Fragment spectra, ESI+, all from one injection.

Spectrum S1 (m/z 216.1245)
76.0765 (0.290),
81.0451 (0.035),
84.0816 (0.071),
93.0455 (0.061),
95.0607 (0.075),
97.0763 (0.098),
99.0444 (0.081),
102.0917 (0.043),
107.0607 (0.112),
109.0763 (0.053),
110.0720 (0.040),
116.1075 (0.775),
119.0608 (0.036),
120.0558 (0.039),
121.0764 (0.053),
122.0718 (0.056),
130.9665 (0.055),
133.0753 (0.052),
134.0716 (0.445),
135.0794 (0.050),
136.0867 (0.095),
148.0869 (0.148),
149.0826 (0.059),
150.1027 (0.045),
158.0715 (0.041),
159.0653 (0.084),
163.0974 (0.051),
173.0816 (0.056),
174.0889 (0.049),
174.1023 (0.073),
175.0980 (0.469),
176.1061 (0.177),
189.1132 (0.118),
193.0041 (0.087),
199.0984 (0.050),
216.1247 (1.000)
Ion formula C11H14N5+; adduct and structure open. A better scan would help confirm this. (p = 0.98). Eluted at 39 s.
Peak assignments: 81.0451 = C4H5N2+; 84.0816 = C5H10N+; 93.0455 = C5H5N2+; 95.0607 = C5H7N2+; 97.0763 = C5H9N2+; 107.0607 = C6H7N2+; 109.0763 = C6H9N2+; 110.0720 = C5H8N3+; 119.0608 = C7H7N2+ loss of C4H7N3; 120.0558 = C6H6N3+ loss of C5H8N2; 121.0764 = C7H9N2+ loss of C4H5N3; 122.0718 = C6H8N3+ loss of C5H6N2; 134.0716 = C7H8N3+ loss of C4H6N2; 136.0867 = C7H10N3+ loss of C4H4N2; 148.0869 = C8H10N3+ loss of C3H4N2; 149.0826 = C7H9N4+ loss of C4H5N; 150.1027 = C8H12N3+ loss of C3H2N2; 158.0715 = C9H8N3+ loss of C2H6N2; 175.0980 = C9H11N4+ loss of C2H3N; 176.1061 = C9H12N4+•; 199.0984 = C11H11N4+ loss of NH3; 216.1247 = precursor

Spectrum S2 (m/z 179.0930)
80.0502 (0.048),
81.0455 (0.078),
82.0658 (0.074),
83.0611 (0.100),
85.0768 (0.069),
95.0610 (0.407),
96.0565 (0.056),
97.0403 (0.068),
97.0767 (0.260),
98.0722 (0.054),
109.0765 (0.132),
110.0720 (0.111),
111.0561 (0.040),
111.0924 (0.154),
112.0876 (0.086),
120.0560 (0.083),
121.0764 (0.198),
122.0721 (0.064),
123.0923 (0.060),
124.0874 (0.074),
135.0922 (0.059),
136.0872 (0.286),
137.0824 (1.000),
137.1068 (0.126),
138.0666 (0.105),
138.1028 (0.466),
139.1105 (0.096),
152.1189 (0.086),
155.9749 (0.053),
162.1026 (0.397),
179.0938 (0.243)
Ion C8H11N4O+, likely [M+H]+ of C8H10N4O; structure open. (p = 0.86). Eluted at 40 s.
Peak assignments: 80.0502 = C5H6N+ loss of C3H5N3O; 81.0455 = C4H5N2+ loss of C4H6N2O; 82.0658 = C5H8N+ loss of C3H3N3O; 83.0611 = C4H7N2+ loss of C4H4N2O; 85.0768 = C4H9N2+ loss of C4H2N2O; 95.0610 = C5H7N2+ loss of C3H4N2O; 96.0565 = C4H6N3+ loss of C4H5NO; 97.0403 = C4H5N2O+ loss of C4H6N2; 97.0767 = C5H9N2+ loss of C3H2N2O; 98.0722 = C4H8N3+ loss of C4H3NO; 109.0765 = C6H9N2+ loss of C2H2N2O; 110.0720 = C5H8N3+ loss of C3H3NO; 111.0561 = C5H7N2O+ loss of C3H4N2; 111.0924 = C6H11N2+ loss of C2N2O; 112.0876 = C5H10N3+ loss of C3HNO; 120.0560 = C6H6N3+ loss of C2H5NO; 121.0764 = C7H9N2+ loss of CH2N2O; 122.0721 = C6H8N3+ loss of C2H3NO; 123.0923 = C7H11N2+ loss of CN2O; 124.0874 = C6H10N3+ loss of C2HNO; 136.0872 = C7H10N3+ loss of HNCO; 137.0824 = C6H9N4+ loss of C2H2O; 138.0666 = C6H8N3O+ loss of C2H3N; 179.0938 = precursor

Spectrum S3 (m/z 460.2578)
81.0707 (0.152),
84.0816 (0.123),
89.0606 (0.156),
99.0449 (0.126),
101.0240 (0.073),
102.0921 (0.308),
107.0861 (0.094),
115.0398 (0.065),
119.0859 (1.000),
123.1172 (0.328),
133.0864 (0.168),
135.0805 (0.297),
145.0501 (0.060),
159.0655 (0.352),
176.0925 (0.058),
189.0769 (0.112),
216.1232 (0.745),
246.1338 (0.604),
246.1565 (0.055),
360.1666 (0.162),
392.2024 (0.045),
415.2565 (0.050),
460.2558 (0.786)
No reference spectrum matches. No confident formula. Low-mass fragments fit 145.0501 C6H9O4+, 133.0864 C6H13O3+, 123.1172 C9H15+, 119.0859 C9H11+, 115.0398 C5H7O3+, 107.0861 C8H11+, 102.0921 C5H12NO+, 101.0240 C4H5O3+, 99.0449 C5H7O2+, 89.0606 C4H9O2+, 81.0707 C6H9+. Possible markers: 133.0864 (polyethylene glycol unit), 89.0606 (polyethylene glycol unit). Eluted at 40 s.

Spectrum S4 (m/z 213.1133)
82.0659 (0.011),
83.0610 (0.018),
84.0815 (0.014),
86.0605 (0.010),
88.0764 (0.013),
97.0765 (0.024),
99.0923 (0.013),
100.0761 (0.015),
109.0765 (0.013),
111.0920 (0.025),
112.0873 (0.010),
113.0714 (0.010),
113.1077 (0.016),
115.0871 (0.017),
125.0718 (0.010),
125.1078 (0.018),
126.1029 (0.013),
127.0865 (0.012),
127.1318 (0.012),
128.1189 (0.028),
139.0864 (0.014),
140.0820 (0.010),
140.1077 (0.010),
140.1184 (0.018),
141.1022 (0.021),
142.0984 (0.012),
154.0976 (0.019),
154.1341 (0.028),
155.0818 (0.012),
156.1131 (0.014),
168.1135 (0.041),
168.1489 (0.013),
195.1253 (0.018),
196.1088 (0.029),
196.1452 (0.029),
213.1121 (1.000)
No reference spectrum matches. No confident formula. Low-mass fragments fit 142.0984 C6H12N3O+, 140.1077 C8H14NO+, 112.0873 C5H10N3+, 111.0920 C6H11N2+, 109.0765 C6H9N2+, 97.0765 C5H9N2+, 88.0764 C4H10NO+, 84.0815 C5H10N+, 83.0610 C4H7N2+, 82.0659 C5H8N+. Possible markers: 84.0815 (lysine or pipecolate immonium). Eluted at 41 s.

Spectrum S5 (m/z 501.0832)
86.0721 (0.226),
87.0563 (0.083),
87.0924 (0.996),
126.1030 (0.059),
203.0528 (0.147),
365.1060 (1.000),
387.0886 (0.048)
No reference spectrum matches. Tentative formulas, best first: C19H15FN8O6P+ (78% of fragment height). The first would be C19H14FN8O6P as [M+H]+. Assuming C19H15FN8O6P+: fragment formulas: 87.0563 C3H7N2O+, 86.0721 C3H8N3+. Eluted at 43 s.

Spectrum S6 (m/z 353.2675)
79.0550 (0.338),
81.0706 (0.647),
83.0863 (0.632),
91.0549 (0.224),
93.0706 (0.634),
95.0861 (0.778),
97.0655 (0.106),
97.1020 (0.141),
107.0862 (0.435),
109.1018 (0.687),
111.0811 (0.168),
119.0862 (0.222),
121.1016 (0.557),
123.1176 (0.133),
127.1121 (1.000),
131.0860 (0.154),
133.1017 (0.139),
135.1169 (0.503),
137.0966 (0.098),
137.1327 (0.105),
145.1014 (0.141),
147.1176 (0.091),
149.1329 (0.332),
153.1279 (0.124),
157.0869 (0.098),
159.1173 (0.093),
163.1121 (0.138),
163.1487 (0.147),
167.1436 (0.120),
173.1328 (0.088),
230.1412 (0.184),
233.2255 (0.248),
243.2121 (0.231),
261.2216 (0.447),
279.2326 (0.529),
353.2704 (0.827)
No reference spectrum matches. No confident formula. Low-mass fragments fit 167.1436 C11H19O+, 163.1487 C12H19+, 163.1121 C11H15O+, 153.1279 C10H17O+, 149.1329 C11H17+, 147.1176 C11H15+, 145.1014 C11H13+, 137.1327 C10H17+, 137.0966 C9H13O+, 133.1017 C10H13+, 131.0860 C10H11+, 127.1121 C8H15O+, 123.1176 C9H15+, 121.1016 C9H13+, 119.0862 C9H11+, 111.0811 C7H11O+, 109.1018 C8H13+, 107.0862 C8H11+, 97.1020 C7H13+, 97.0655 C6H9O+, 95.0861 C7H11+, 93.0706 C7H9+, 91.0549 C7H7+, 83.0863 C6H11+, 81.0706 C6H9+, 79.0550 C6H7+. Possible markers: 91.0549 (benzyl or tropylium). Eluted at 45 s.

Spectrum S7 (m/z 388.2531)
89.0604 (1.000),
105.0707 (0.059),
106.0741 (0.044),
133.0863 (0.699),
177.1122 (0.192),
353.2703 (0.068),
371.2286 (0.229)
Likely Octaethylene glycol, OCCOCCOCCOCCOCCOCCOCCOCCO (C16H34O9, [M+NH4]+). (p = 0.89). Eluted at 47 s.
Ranked candidates for C16H34O9 [M+NH4]+: Octaethylene glycol, OCCOCCOCCOCCOCCOCCOCCOCCO, p=0.89; something else, p=0.11
Peak assignments: 89.0604 = C4H9O2+ (*CCOCCO); 105.0707 = C8H9+; 133.0863 = C6H13O3+ (*CCOCCOCCO); 177.1122 = C8H17O4+ (*CCOCCOCCOCCO); 371.2286 = C16H35O9+ loss of NH3

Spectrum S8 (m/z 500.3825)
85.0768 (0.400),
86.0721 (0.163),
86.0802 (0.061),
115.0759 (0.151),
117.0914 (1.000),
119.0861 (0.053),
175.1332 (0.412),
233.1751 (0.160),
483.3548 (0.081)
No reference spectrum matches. Tentative formulas, best first: C25H50N5O5+ (90% of fragment height). Low-mass fragments fit 119.0861 C9H11+, 117.0914 C6H13O2+, 115.0759 C6H11O2+, 86.0721 C3H8N3+, 85.0768 C4H9N2+. Eluted at 48 s.

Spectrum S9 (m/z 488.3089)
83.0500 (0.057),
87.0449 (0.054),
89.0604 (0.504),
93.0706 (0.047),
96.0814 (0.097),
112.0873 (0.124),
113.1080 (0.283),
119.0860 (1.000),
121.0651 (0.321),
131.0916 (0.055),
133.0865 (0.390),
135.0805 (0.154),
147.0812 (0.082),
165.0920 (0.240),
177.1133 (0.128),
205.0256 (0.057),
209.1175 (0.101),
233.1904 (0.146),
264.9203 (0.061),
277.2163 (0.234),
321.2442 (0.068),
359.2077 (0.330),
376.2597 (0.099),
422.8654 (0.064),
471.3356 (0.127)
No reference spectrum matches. Tentative formulas, best first: C22H42N5O7+ (79% of fragment height). Low-mass fragments fit 165.0920 C10H13O2+, 133.0865 C6H13O3+, 121.0651 C8H9O+, 119.0860 C9H11+, 113.1080 C6H13N2+, 112.0873 C5H10N3+, 96.0814 C6H10N+, 89.0604 C4H9O2+, 87.0449 C4H7O2+. Possible markers: 133.0865 (polyethylene glycol unit), 89.0604 (polyethylene glycol unit). Eluted at 49 s.

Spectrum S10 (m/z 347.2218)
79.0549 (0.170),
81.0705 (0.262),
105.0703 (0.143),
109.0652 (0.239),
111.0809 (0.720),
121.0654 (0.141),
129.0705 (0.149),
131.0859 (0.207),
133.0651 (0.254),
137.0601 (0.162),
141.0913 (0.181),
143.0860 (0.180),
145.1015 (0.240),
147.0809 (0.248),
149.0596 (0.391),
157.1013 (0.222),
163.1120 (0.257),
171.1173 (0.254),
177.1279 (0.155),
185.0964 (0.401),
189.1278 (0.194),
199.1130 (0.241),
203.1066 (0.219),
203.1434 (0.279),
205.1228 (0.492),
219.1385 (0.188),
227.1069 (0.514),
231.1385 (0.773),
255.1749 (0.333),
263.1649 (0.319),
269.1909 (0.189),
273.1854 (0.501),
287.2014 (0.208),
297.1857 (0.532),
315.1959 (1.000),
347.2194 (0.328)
Best ion formula, uncertain: C21H31O4+. (p = 0.83). Eluted at 49 s.
Peak assignments: 79.0549 = C6H7+; 81.0705 = C6H9+; 105.0703 = C8H9+; 109.0652 = C7H9O+; 111.0809 = C7H11O+; 121.0654 = C8H9O+; 129.0705 = C10H9+; 131.0859 = C10H11+; 133.0651 = C9H9O+; 137.0601 = C8H9O2+; 141.0913 = C8H13O2+; 143.0860 = C11H11+; 145.1015 = C11H13+; 147.0809 = C10H11O+; 149.0596 = C9H9O2+; 157.1013 = C12H13+; 163.1120 = C11H15O+; 171.1173 = C13H15+; 177.1279 = C12H17O+; 185.0964 = C13H13O+; 189.1278 = C13H17O+; 199.1130 = C14H15O+; 203.1066 = C13H15O2+; 203.1434 = C14H19O+; 205.1228 = C13H17O2+; 219.1385 = C14H19O2+; 231.1385 = C15H19O2+; 255.1749 = C18H23O+ loss of C3H8O3; 263.1649 = C16H23O3+ loss of C5H8O; 269.1909 = C19H25O+ loss of C2H6O3; 273.1854 = C18H25O2+ loss of C3H6O2; 287.2014 = C19H27O2+ loss of C2H4O2; 297.1857 = C20H25O2+ loss of CH6O2; 315.1959 = C20H27O3+ loss of CH4O; 347.2194 = precursor

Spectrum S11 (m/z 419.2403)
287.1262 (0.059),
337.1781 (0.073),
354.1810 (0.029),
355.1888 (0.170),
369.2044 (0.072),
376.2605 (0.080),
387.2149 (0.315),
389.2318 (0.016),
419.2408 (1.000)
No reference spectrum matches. Tentative formulas, best first: C20H39N2O3S2+ (81% of fragment height). Neutral losses: CH4O to 387.2149. Eluted at 51 s.

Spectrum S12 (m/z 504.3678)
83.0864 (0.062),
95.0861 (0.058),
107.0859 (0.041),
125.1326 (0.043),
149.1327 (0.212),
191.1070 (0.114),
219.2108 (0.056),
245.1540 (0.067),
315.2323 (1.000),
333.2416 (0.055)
Ion C30H50NO5+, likely [M+NH4]+ of C30H46O5; structure open. (p = 0.87). Eluted at 62 s.
Peak assignments: 83.0864 = C6H11+; 95.0861 = C7H11+; 107.0859 = C8H11+; 125.1326 = C9H17+; 149.1327 = C11H17+; 191.1070 = C12H15O2+; 219.2108 = C16H27+; 245.1540 = C16H21O2+; 315.2323 = C21H31O2+

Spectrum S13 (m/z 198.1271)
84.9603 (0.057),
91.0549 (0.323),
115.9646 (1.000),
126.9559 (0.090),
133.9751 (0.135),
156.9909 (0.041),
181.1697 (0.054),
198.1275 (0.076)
Ion formula C14H16N+; adduct and structure open. Some main peaks are unassigned, so the spectrum may be mixed. Eluted at 64 s.

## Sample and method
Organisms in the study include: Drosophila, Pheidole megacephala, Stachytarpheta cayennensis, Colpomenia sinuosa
Mass spectrometer: Q Exactive
Preparation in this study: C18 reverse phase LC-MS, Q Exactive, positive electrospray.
Sample: method: C18 reverse phase, positive mode, Q Exactive; extract: methanol-water (7:3); latitude and longitude as deposited: 21.59 N, 157.96 W
Title: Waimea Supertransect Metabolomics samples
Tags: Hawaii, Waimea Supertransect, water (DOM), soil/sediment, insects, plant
